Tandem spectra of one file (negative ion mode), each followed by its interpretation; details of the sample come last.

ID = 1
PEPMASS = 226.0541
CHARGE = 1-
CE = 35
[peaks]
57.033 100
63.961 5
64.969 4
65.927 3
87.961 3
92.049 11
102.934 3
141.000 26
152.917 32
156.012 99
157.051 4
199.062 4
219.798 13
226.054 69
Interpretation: Best ion formula, uncertain: C10H12NO3S-. This spectrum alone may not be enough to confirm it. RT 909 s.

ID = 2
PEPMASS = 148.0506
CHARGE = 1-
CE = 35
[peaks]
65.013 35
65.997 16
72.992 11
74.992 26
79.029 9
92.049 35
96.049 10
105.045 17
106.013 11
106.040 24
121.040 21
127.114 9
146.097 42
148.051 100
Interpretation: Precursor loses HCN to 121.040, C2H2O to 106.040, HNCO to 105.045. RT 909 s.

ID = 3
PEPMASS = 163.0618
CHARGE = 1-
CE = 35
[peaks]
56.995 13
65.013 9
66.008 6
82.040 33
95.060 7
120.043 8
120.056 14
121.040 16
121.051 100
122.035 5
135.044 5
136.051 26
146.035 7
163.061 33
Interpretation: The ion is C7H7N4O-. This scan alone may not settle the call. RT 910 s.

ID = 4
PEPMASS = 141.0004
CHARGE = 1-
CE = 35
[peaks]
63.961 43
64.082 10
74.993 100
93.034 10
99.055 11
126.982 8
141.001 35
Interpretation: Likely inorganic or metal-containing ion. This scan alone may not settle the call. Confidence 0.78. RT 910 s.

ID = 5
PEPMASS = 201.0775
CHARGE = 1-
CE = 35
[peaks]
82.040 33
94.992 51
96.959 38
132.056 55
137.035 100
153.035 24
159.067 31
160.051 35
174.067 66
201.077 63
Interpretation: Precursor loses HCN to 174.067, C2H2O to 159.067. The spectrum may be mixed. RT 911 s.

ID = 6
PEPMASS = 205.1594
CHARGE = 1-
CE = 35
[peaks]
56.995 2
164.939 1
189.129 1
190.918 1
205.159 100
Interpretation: Best ion formula, uncertain: C14H21O-. This scan alone may not settle the call. RT 914 s.

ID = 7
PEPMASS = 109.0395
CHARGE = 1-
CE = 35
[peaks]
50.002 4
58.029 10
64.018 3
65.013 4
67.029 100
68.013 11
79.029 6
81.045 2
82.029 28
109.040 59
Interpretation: Precursor loses HCN to 82.029, C2H2O to 67.029. RT 915 s.

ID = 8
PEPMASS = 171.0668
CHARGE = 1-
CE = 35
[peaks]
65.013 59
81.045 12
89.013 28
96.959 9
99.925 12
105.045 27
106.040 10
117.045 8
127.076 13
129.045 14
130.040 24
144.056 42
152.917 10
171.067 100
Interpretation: Best ion formula, uncertain: C9H7N4-. Possibly formed in the source. RT 916 s.

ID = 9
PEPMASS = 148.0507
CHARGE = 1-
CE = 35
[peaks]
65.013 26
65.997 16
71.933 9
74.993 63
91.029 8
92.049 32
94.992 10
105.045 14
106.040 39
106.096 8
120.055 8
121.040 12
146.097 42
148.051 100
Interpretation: Precursor loses HCN to 121.040, CO to 120.055, C2H2O to 106.040, HNCO to 105.045. RT 920 s.

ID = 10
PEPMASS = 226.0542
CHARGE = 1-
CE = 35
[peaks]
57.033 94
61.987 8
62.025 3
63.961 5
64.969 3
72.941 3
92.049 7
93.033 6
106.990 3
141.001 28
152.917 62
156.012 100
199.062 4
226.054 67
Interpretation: The ion is C10H12NO3S-. RT 920 s.

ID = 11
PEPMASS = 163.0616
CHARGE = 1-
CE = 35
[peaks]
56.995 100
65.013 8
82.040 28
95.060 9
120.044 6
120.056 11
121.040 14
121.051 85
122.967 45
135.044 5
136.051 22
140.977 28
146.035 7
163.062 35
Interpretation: Precursor loses HCN to 136.051, C2H2O to 121.051, HNCO to 120.056. By mass alone: 121.051 C4H9O4-. RT 922 s.

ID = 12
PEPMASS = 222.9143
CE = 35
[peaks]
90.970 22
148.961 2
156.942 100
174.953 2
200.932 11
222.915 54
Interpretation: Likely inorganic or metal-containing ion. Confidence 0.80. RT 922 s.

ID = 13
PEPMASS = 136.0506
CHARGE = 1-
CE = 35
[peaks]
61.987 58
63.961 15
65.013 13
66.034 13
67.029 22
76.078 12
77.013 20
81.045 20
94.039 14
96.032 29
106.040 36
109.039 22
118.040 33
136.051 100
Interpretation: Precursor loses H2O to 118.040, HCN to 109.039, CH2O to 106.040, C2H2O to 94.039. RT 927 s.

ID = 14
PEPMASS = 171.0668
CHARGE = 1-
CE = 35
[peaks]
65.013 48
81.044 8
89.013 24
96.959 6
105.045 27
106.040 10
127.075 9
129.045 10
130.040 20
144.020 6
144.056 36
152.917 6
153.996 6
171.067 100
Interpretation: Best ion formula, uncertain: C9H7N4-. This spectrum alone may not be enough to confirm it. RT 928 s.

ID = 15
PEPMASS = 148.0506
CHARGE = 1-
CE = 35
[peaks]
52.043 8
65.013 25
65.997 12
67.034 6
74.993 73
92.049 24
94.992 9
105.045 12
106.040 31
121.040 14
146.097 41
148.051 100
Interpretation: Precursor loses HCN to 121.040, C2H2O to 106.040, HNCO to 105.045. RT 931 s.

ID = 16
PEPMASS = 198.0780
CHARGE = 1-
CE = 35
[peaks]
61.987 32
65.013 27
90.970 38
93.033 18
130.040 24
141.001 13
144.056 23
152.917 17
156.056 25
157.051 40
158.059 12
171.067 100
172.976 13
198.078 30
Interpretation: Precursor loses HCN to 171.067. By mass alone: 171.067 C8H11O4-, 157.051 C7H9O4-. RT 932 s.

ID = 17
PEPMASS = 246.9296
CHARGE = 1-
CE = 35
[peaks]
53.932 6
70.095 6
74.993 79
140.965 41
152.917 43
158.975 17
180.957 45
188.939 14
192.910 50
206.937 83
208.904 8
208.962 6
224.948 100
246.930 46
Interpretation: Likely inorganic or metal-containing ion. Confidence 0.80. RT 933 s.

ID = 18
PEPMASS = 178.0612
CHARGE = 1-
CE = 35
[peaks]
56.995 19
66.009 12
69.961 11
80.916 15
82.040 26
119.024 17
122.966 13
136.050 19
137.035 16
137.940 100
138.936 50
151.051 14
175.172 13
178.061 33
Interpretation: Precursor loses HCN to 151.051, C2H2O to 136.050. RT 933 s.

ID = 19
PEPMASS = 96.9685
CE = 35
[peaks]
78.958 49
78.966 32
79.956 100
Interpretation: Likely inorganic or metal-containing ion. This scan alone may not settle the call. Confidence 0.78. The spectrum may be mixed. RT 934 s.

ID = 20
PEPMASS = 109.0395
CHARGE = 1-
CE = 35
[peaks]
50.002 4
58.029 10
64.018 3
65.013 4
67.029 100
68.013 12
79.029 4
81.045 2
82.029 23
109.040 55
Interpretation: Precursor loses HCN to 82.029, C2H2O to 67.029. RT 937 s.

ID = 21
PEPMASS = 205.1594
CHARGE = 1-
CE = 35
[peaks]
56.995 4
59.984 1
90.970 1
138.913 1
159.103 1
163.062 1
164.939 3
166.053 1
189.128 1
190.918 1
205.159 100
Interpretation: Best ion formula, uncertain: C14H21O-. This scan alone may not settle the call. RT 937 s.

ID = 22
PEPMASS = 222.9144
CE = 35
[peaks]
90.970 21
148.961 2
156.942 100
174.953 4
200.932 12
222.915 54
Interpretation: Likely inorganic or metal-containing ion. Confidence 0.80. RT 939 s.

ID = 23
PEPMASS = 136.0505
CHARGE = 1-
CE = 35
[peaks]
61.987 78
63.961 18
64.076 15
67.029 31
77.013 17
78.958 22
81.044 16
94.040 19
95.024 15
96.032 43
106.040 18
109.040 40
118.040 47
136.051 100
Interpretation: Precursor loses H2O to 118.040, HCN to 109.040, CH2O to 106.040, C2H2O to 94.040. RT 939 s.

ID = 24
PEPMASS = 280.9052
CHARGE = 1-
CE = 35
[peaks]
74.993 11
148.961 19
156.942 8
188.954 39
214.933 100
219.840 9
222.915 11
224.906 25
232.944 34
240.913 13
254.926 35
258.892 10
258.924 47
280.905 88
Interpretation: Likely inorganic or metal-containing ion. Confidence 0.80. RT 941 s.

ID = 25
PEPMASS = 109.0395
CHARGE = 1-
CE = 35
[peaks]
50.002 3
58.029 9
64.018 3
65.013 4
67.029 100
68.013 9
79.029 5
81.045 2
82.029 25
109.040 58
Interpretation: Precursor loses HCN to 82.029, C2H2O to 67.029. RT 948 s.

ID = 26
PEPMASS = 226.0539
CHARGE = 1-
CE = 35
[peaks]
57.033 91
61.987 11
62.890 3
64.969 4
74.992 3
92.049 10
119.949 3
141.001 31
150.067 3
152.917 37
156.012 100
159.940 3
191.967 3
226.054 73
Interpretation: Best ion formula, uncertain: C10H12NO3S-. This spectrum alone may not be enough to confirm it. RT 948 s.

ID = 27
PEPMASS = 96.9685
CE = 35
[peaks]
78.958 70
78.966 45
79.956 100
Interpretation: Likely inorganic or metal-containing ion. Confidence 0.80. The spectrum may be mixed. RT 949 s.

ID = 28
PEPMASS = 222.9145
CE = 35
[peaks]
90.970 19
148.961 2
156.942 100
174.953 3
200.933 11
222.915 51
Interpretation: Likely inorganic or metal-containing ion. Confidence 0.80. RT 950 s.

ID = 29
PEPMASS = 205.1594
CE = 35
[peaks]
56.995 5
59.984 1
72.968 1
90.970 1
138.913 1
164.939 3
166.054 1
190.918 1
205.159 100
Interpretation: Best ion formula, uncertain: C14H21O-. This scan alone may not settle the call. RT 953 s.

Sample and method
Mass spectrometer: Q Exactive
Material: marine particulate matter on filter
Treatment: 13C7,15N-labelled homarine
Time: 24 hours
Latitude and longitude as deposited: 48.15 N, 123.01 W
Setting: Puget Sound seawater, 8 m depth, summer
Method: HILIC negative mode DDA
Dose: 90 nM
Project: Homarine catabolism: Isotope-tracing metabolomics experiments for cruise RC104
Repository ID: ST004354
